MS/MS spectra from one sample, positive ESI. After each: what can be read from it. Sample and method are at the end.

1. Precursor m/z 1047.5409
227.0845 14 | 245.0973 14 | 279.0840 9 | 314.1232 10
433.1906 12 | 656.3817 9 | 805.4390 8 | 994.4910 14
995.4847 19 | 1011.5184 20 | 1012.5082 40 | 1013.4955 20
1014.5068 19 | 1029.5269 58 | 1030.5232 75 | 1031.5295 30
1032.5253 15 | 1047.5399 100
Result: Mass differences fit H2O to 1029.5269, 2 H2O to 1011.5184. It comes off at 3.8 min.

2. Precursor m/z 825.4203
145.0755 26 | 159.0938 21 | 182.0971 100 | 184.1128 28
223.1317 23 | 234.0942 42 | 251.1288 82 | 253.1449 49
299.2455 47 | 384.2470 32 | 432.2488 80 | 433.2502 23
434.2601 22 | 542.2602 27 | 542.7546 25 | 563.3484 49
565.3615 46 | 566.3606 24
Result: Small ions: 145.0755 C9H9N2+. It comes off at 4.3 min.

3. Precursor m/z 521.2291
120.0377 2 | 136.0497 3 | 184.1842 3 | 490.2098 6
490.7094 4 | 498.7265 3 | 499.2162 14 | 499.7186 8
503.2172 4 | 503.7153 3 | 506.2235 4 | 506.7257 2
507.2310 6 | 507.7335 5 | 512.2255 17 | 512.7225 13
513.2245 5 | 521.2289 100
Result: Mass differences fit H2O to 503.2172. It comes off at 3.8 min.

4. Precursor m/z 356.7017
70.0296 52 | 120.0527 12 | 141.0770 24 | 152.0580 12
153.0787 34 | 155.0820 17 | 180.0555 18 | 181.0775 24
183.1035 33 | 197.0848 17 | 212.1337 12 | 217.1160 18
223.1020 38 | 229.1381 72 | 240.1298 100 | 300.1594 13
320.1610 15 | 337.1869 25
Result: Small ions: 155.0820 C7H11N2O2+, 141.0770 C5H9N4O+. It comes off at 3.1 min.

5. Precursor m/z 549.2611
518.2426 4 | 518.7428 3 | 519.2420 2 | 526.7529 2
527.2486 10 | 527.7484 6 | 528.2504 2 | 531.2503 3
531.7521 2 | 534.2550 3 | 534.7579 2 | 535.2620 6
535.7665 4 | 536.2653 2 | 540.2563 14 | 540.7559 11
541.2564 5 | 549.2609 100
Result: Mass differences fit H2O to 531.2503. It comes off at 4.4 min.

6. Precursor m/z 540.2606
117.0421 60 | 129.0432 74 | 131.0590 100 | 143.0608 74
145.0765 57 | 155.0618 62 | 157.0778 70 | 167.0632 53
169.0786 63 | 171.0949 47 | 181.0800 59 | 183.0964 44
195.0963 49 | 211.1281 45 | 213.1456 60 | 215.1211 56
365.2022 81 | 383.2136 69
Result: Small ions: 145.0765 C9H9N2+, 143.0608 C9H7N2+. It comes off at 3.2 min.

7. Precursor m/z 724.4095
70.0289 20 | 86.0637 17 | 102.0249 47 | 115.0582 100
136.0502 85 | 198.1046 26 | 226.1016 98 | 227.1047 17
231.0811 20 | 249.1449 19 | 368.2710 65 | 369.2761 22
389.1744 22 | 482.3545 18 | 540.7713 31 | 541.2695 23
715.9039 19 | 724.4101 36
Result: Small ions: 136.0502 C6H6N3O+, 70.0289 C3H4NO+. It comes off at 4.9 min.

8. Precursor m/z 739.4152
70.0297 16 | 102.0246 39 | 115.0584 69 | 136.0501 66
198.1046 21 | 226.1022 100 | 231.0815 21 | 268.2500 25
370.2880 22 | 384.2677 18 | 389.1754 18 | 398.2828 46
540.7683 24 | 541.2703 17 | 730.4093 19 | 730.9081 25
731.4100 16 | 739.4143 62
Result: Small ions: 136.0501 C6H6N3O+. It comes off at 4.8 min.

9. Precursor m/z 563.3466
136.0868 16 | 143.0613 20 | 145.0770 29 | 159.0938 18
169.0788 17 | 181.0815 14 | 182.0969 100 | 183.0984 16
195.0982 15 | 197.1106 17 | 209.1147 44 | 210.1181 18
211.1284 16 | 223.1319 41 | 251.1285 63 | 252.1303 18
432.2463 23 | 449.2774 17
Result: Small ions: 136.0868 C7H10N3+. It comes off at 4.5 min.

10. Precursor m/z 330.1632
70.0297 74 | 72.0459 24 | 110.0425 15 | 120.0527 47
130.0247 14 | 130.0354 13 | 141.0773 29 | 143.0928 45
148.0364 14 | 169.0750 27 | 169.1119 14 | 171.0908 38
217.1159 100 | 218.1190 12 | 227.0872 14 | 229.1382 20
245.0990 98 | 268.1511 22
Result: Small ions: 143.0928 C5H11N4O+, 141.0773 C5H9N4O+. It comes off at 2.9 min.

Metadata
Species named by the depositors: Skin microbe isolates
Acquired on: impact HD
Run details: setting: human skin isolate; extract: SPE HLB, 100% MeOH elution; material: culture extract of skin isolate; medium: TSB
Title: Human Skin Microbiome Isolates
Tags: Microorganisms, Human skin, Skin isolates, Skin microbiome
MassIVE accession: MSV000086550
